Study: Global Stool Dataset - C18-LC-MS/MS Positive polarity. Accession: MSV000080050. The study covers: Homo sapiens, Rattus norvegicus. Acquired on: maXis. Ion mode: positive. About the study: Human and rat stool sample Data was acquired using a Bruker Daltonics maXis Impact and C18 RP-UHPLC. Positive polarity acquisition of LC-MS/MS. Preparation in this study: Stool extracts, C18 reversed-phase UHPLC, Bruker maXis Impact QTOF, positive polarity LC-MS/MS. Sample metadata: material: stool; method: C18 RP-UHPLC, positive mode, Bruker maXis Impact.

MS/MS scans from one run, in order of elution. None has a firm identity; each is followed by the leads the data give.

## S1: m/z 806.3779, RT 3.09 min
138.053 343
168.066 246 [C8H10NO3+]
171.076 259 [C7H11N2O3+]
186.078 232
203.101 198
204.087 478
227.111 203
268.129 321 [C12H18N3O4+]
283.145 203 [C17H19N2O2+]
299.133 232
317.144 285
396.188 325
397.185 209
414.197 1000
415.199 213
493.239 310
494.238 213
535.251 547
584.269 204
607.307 237
663.308 383
681.315 280
-> Ion C38H56N5O14+, likely [2M+NH4]+ of C19H26N2O7; structure open. Another ion of the same compound would help confirm this.

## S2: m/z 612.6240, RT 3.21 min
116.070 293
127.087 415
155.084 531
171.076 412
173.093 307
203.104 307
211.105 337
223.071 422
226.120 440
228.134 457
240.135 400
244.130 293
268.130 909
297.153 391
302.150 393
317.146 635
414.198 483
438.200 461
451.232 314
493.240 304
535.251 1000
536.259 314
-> Low-mass fragments fit 127.087 C6H11N2O+, 116.070 C5H10NO2+. No confident formula. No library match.

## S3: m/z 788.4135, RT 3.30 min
138.053 168 [C5H6N4O+•]
157.061 198 [C6H9N2O3+]
168.075 206
169.132 352 [C9H17N2O+]
186.085 367
197.127 559
204.085 159
282.143 337
298.177 151
299.171 403
316.187 1000
317.188 159
341.180 200
403.217 260
420.185 152
437.215 149
438.199 207 [C19H28N5O7+]
455.223 291
473.233 325
490.247 159
770.402 289 [C33H56N9O12+]
788.412 852 [C33H58N9O13+ (precursor)]
-> Tentative composition C33H58N9O13+.

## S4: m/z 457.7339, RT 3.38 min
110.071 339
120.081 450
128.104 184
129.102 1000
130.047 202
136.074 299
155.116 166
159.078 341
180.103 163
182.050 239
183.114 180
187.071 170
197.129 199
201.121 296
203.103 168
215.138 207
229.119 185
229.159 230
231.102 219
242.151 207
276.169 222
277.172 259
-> Low-mass fragments fit 120.081 C8H10N+, 110.071 C5H8N3+. No confident formula. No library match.

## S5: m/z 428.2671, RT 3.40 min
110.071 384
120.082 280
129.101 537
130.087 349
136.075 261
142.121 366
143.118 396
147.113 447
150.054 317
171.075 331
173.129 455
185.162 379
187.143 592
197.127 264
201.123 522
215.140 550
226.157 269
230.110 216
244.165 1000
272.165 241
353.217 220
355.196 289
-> Low-mass fragments fit 143.118 C7H15N2O+, 130.087 C6H12NO2+. No confident formula. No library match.

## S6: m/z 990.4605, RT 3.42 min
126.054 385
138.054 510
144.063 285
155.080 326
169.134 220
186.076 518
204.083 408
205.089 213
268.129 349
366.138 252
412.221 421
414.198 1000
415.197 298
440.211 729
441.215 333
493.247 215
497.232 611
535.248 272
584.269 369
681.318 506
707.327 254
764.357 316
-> Low-mass fragments fit 169.134 C9H17N2O+. No confident formula. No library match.

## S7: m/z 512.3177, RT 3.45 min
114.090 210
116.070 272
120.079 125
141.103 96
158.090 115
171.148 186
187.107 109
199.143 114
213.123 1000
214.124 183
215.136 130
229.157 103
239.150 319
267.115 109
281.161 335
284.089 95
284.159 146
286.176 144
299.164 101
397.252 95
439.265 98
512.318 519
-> Low-mass fragments fit 141.103 C7H13N2O+, 116.070 C5H10NO2+. No confident formula. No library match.

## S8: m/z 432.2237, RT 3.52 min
116.069 468 [C5H10NO2+]
117.102 447 [C5H13N2O+]
120.080 324 [C8H10N+]
126.088 253
130.087 250 [C6H12NO2+]
136.076 269 [C8H10NO+]
139.050 269 [C6H7N2O2+]
146.057 256
156.009 324
159.092 256 [C10H11N2+]
161.092 258 [C6H13N2O3+]
171.074 244 [C5H9N5O2+•]
173.128 661 [C8H17N2O2+]
183.063 260 [C7H9N3O3+•]
188.072 492
189.079 329 [C11H11NO2+•]
194.084 351 [C13H10N2+•]
205.099 287 [C16H13+]
211.107 404 [C10H15N2O3+]
228.133 391 [C10H18N3O3+]
300.132 419 [C16H18N3O3+]
315.143 1000 [C16H19N4O3+]
-> Tentative composition C21H30N5O5+. This scan alone may not settle the call.

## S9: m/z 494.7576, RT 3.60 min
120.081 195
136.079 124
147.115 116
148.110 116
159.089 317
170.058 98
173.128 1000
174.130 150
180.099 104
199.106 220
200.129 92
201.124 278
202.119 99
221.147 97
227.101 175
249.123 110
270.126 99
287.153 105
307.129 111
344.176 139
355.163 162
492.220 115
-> Low-mass fragments fit 120.081 C8H10N+. No confident formula. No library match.

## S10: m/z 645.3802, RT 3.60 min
171.111 467
171.148 229 [C9H19N2O+]
173.090 257
173.129 197 [C8H17N2O2+]
187.144 370 [C9H19N2O2+]
199.182 327
201.121 216
213.121 210 [C8H15N5O2+•]
215.138 485 [C10H19N2O3+]
227.141 186
227.176 196 [C12H23N2O2+]
229.115 175 [C5H17N4O6+]
229.152 175
254.149 690 [C12H20N3O3+]
261.146 200
268.165 296 [C13H22N3O3+]
272.160 1000 [C12H22N3O4+]
286.175 255 [C13H24N3O4+]
367.232 627
381.250 223
385.249 283
645.380 226 [C29H53N6O10+ (precursor)]
-> Tentative composition C29H53N6O10+.
Candidates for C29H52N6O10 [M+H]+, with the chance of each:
- CCC(C)C(NC(=O)C(CC(C)C)NC(=O)C(NC(=O)C(C)N)C(C)O)C(=O)NC(CC(=O)O)C(=O)NC(CC(C)C)C(=O)O 21%
- not listed 79%

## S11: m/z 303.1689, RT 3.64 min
110.068 173
111.077 77
120.080 146 [C8H10N+]
121.090 100
124.075 294 [C7H10NO+]
134.097 99 [C9H12N+]
138.089 177
143.118 266 [C7H15N2O+]
145.028 111 [C9H5O2+]
169.132 858 [C9H17N2O+]
170.136 162
177.053 136
178.129 85
180.102 1000 [C10H14NO2+]
181.105 128
194.091 82
197.129 479 [C10H17N2O2+]
198.131 83
212.104 87
213.124 80 [C10H17N2O3+]
228.002 83
296.197 83
-> Ion C17H23N2O3+, likely [M+H]+ of C17H22N2O3; structure open. This scan alone may not settle the call.

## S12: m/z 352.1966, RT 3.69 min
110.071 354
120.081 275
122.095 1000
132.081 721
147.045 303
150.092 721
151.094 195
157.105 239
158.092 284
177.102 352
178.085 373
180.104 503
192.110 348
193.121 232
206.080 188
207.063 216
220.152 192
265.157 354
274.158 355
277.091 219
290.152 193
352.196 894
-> Low-mass fragments fit 150.092 C9H12NO+, 132.081 C9H10N+, 120.081 C8H10N+. No confident formula. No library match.

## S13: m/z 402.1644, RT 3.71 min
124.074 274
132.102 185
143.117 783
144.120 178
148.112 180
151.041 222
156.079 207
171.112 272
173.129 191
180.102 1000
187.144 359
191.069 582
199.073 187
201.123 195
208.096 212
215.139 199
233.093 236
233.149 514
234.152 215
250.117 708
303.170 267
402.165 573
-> Low-mass fragments fit 148.112 C10H14N+, 132.102 C6H14NO2+. Formula candidates: C20H24N3O6+ 0.19. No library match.

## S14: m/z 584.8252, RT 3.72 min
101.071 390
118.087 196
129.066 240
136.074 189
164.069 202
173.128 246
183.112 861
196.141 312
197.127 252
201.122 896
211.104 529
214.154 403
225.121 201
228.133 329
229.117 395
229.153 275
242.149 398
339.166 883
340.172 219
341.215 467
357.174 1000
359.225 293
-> Low-mass fragments fit 118.087 C5H12NO2+, 101.071 C4H9N2O+. No confident formula. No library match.

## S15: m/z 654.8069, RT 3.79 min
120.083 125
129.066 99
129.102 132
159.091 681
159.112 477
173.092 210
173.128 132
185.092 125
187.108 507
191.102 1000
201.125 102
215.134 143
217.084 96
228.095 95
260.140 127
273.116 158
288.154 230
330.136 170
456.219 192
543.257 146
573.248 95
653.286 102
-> Low-mass fragments fit 159.091 C10H11N2+. No confident formula. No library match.

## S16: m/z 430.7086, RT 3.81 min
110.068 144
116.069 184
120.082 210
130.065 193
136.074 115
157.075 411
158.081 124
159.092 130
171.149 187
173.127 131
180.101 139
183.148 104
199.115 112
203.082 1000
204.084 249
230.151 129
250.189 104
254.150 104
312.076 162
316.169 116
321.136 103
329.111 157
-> Low-mass fragments fit 157.075 C10H9N2+, 130.065 C9H8N+. No confident formula. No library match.

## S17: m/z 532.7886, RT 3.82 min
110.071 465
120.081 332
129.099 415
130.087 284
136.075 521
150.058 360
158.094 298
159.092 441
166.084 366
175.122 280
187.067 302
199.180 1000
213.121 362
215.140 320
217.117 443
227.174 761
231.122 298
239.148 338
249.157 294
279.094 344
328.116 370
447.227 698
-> Low-mass fragments fit 130.087 C6H12NO2+, 120.081 C8H10N+. No confident formula. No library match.

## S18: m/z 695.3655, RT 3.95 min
110.070 66 [C5H8N3+]
116.068 70
156.079 87
159.090 88 [C10H11N2+]
189.086 147 [C7H13N2O4+]
204.084 78
215.136 58
221.125 76
222.112 750 [C12H16NO3+]
223.116 163
229.157 59 [C16H21O+]
246.141 58
260.077 60 [C10H14NO7+]
263.143 62 [C19H19O+]
293.185 353 [C16H25N2O3+]
300.133 68 [C16H18N3O3+]
304.119 60
400.193 62 [C19H30NO8+]
511.165 68
513.303 80
531.318 58
695.365 1000 [C37H51N4O9+ (precursor)]
-> Tentative composition C37H51N4O9+.
Candidates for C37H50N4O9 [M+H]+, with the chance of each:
- O=C(CCc1ccc(O)c(O)c1)NCCCNCCCCN(CCCNC(=O)CCc1ccc(O)c(O)c1)C(=O)CCc1ccc(O)c(O)c1 (in silico) 12%
- NCCCN(CCCCN(CCCNC(=O)CCc1ccc(O)c(O)c1)C(=O)CCc1ccc(O)c(O)c1)C(=O)CCc1ccc(O)c(O)c1 3%
- not listed 85%

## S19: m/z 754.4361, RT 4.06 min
127.041 204 [C9H5N+•]
128.073 107
133.049 101 [C5H9O4+]
136.079 115
181.099 113 [C14H13+]
199.181 100
201.123 125
215.136 109
229.141 98 [C12H21O4+]
255.216 103
261.125 105 [C19H17O+]
303.171 168
341.146 103 [C16H23NO7+•]
413.166 112
427.696 139
486.236 108
493.234 105
497.277 106
592.386 244 [C33H54NO8+]
593.386 108
634.390 172
754.436 1000 [C39H64NO13+ (precursor)]
-> Tentative composition C39H64NO13+. Another ion of the same compound would help confirm this.

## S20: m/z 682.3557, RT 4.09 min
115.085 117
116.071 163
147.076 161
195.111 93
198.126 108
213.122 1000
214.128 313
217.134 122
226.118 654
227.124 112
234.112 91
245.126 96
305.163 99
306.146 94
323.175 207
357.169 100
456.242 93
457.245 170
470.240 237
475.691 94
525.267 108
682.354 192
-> Low-mass fragments fit 116.071 C5H10NO2+, 115.085 C5H11N2O+. No confident formula. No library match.

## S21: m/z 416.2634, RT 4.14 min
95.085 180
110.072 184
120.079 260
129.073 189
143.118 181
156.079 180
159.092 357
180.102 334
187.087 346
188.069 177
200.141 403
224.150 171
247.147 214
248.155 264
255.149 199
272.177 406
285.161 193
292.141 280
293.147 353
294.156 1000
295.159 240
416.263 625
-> Low-mass fragments fit 143.118 C7H15N2O+, 95.085 C7H11+. No confident formula. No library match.

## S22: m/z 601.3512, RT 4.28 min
101.070 320 [C4H9N2O+]
132.104 439
133.060 858 [C4H9N2O3+]
136.075 329 [C8H10NO+]
143.118 479 [C7H15N2O+]
156.102 342 [C8H14NO2+]
171.114 413
180.102 843 [C10H14NO2+]
183.110 364 [C7H13N5O+•]
184.109 320
197.129 572 [C10H17N2O2+]
201.123 1000 [C9H17N2O3+]
211.110 456
214.155 374 [C10H20N3O2+]
229.118 536
234.103 387
286.134 305
287.145 378
339.165 467
355.231 338
357.176 746 [C15H25N4O6+]
469.308 329 [C21H45N2O9+]
-> Ion C27H49N6O9+, likely [M+H]+ of C27H48N6O9; structure open. This scan alone may not settle the call.
